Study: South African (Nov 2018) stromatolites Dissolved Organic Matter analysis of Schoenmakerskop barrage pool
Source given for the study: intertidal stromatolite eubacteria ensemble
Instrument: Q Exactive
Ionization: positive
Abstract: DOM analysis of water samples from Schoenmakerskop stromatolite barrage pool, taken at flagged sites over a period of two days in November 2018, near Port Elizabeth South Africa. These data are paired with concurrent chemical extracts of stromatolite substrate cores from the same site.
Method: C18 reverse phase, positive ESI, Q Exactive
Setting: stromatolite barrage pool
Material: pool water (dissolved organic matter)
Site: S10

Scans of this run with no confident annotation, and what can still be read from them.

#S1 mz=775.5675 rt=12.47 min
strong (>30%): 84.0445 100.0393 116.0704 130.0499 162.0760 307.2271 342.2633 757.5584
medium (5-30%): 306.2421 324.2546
Fragments with one fitting formula: 162.0760 C6H12NO4+, 130.0499 C5H8NO3+, 116.0704 C5H10NO2+, 100.0393 C4H6NO2+, 84.0445 C4H6NO+. Often a marker: 84.0445 (glutamate or glutamine fragment); isomers are possible. No confident formula. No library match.

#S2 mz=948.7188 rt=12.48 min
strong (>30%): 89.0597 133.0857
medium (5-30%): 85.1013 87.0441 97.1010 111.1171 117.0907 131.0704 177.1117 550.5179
Ion C48H102NO16+, likely [M+NH4]+ of C48H98O16; structure open. Confidence 0.87.
Candidates for C48H98O16 [M+NH4]+, with the chance of each: CCCCCCCCCCCCCCCCCCOCCOCCOCCOCCOCCOCCOCCOCCOCCOCCOCCOCCOCCOCCOCCO, p=0.48 | other, p=0.52
Assigned peaks: 85.1013: C6H13+ | 87.0441: C4H7O2+ | 89.0597: C4H9O2+ | 97.1010: C7H13+ | 111.1171: C8H15+ | 117.0907: C6H13O2+ | 131.0704: C6H11O3+ | 133.0857: C6H13O3+ | 177.1117: C8H17O4+

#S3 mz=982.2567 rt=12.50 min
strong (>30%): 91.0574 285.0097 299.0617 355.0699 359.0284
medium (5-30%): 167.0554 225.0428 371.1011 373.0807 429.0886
Reads as siloxane background ion. Confidence 0.95.

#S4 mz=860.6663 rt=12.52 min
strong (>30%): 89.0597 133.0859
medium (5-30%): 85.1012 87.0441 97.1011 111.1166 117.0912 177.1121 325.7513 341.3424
Tentatively CCCCCCCCCCCCCCCCCCOCCOCCOCCOCCOCCOCCOCCOCCOCCOCCOCCOCCOCCO or a related isomer (C44H90O14, [M+NH4]+). Likely class: Organooxygen compounds. Confidence 0.60.
Candidates for C44H90O14 [M+NH4]+, with the chance of each: CCCCCCCCCCCCCCCCCCOCCOCCOCCOCCOCCOCCOCCOCCOCCOCCOCCOCCOCCO, p=0.60 | other, p=0.40
Assigned peaks: 85.1012: C6H13+ | 87.0441: C4H7O2+ | 89.0597: C4H9O2+ | 97.1011: C7H13+ | 111.1166: C8H15+ | 117.0912: C6H13O2+ | 133.0859: C6H13O3+ | 177.1121: C8H17O4+ | 341.3424: C22H45O2+

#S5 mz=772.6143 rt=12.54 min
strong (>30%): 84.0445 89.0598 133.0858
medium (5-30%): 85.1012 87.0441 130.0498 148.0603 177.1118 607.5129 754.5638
Tentative composition C40H86NO12+. Confidence 0.83.
Assigned peaks: 85.1012: C6H13+ | 87.0441: C4H7O2+ | 89.0598: C4H9O2+ | 133.0858: C6H13O3+ | 177.1118: C8H17O4+ | 607.5129: C34H71O8+

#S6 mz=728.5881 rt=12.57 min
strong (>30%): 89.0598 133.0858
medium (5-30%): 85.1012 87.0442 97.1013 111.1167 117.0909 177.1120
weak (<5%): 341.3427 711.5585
Tentatively CCCCCCCCCCCCCCCCCCOCCOCCOCCOCCOCCOCCOCCOCCOCCOCCO or a related isomer (C38H78O11, [M+NH4]+). Confidence 0.53.
Candidates for C38H78O11 [M+NH4]+, with the chance of each: CCCCCCCCCCCCCCCCCCOCCOCCOCCOCCOCCOCCOCCOCCOCCOCCO, p=0.53 | other, p=0.47
Assigned peaks: 85.1012: C6H13+ | 87.0442: C4H7O2+ | 97.1013: C7H13+ | 111.1167: C8H15+ | 117.0909: C6H13O2+

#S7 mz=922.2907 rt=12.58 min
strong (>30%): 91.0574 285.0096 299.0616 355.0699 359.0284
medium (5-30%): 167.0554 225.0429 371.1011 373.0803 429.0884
Reads as siloxane background ion. Confidence 0.95.

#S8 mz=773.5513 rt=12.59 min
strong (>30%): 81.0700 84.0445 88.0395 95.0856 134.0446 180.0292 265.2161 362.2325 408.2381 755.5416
Losses from the precursor: H2O to 755.5416. Fragments with one fitting formula: 95.0856 C7H11+, 88.0395 C3H6NO2+, 84.0445 C4H6NO+, 81.0700 C6H9+. Often a marker: 84.0445 (glutamate or glutamine fragment); isomers are possible. No confident formula. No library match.
